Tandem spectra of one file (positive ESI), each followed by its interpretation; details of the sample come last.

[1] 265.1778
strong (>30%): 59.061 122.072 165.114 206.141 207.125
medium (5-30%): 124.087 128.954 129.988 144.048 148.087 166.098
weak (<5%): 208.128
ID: Ion formula probably C12H21N6O+. This ion alone may not settle the call. RT 8.3 min.
Assigned peaks: 207.125 C10H15N4O+; 206.141 C10H16N5+; 166.098 C8H12N3O+; 165.114 C8H13N4+; 148.087 C8H10N3+; 124.087 C6H10N3+; 122.072 C6H8N3+; 59.061 C2H7N2+

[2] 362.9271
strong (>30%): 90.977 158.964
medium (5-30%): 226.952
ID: Reads as salt cluster ion (C5H5O10Na6+). RT 8.3 min.

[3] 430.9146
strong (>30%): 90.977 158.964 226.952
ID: Reads as salt cluster ion (C6H6O12Na7+). RT 8.3 min.

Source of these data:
MS platform: Q Exactive
Study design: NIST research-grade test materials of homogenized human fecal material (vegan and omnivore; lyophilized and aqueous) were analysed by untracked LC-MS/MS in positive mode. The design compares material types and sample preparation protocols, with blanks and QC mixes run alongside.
Run type: blank
Method: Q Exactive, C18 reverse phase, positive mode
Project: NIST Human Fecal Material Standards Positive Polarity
